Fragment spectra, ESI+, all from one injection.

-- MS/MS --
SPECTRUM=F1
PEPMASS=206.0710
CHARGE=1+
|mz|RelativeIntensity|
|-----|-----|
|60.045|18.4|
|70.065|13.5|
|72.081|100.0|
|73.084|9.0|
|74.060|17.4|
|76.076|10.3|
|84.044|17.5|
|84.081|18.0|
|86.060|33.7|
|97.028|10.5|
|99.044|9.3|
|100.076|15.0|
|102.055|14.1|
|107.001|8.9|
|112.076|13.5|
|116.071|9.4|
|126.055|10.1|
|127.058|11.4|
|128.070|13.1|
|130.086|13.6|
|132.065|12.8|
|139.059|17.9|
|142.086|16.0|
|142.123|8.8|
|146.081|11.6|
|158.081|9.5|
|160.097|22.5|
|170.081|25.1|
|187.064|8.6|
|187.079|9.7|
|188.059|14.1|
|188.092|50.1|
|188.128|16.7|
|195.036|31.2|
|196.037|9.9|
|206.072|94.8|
By mass alone: 160.097 C7H14NO3+, 86.060 C4H8NO+, 72.081 C4H10N+. tR 0.3 min.

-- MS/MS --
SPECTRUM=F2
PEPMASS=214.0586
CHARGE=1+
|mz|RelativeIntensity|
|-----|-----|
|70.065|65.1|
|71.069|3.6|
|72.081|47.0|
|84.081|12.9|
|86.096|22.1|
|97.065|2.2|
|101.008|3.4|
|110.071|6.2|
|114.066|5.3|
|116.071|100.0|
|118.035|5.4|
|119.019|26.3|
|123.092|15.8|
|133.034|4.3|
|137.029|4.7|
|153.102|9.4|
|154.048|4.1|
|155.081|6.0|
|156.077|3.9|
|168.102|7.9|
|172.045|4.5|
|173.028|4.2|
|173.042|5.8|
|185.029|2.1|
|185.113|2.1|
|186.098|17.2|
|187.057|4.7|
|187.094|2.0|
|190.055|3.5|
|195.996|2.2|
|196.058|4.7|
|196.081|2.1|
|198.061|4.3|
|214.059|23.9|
Best ion formula, uncertain: C6H13KN3O3+. Likely class: Carboxylic acids and derivatives. tR 0.3 min.
Ranked candidates for C6H13N3O3 [M+K]+: 35% Citrulline, NC(=O)NCCCC(N)C(=O)O | 65% something else

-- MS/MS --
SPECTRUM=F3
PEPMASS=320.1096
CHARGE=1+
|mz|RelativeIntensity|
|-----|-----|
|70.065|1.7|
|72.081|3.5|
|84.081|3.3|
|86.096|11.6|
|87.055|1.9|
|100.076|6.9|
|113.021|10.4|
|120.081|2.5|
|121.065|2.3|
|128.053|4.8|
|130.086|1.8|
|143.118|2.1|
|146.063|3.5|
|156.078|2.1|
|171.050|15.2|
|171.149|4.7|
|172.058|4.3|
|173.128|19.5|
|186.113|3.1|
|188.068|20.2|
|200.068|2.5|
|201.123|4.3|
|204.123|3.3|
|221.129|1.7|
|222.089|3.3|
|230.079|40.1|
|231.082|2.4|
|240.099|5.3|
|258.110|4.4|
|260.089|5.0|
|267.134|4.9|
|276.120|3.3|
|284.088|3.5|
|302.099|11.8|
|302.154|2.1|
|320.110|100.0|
Mass differences fit H2O to 302.099, C2H4O2 to 260.089, C5H8O4 to 188.068. Tentatively O=C(O)C(Cc1ccccc1)NCC(=O)C(O)C(O)CO (C14H19NO6, [M+Na]+). Likely class: Carboxylic acids and derivatives. tR 0.5 min.
Ranked candidates for C14H19NO6 [M+Na]+: 68% O=C(O)C(Cc1ccccc1)NCC(=O)C(O)C(O)CO | 3% O=C(O)C(Cc1ccccc1)NC1OC(CO)C(O)C1O | 3% O=C(O)C(Cc1ccccc1)NCC1(O)OCC(O)C1O | 26% something else

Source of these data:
Source: Homo sapiens
Mass spectrometer: Q Exactive
Study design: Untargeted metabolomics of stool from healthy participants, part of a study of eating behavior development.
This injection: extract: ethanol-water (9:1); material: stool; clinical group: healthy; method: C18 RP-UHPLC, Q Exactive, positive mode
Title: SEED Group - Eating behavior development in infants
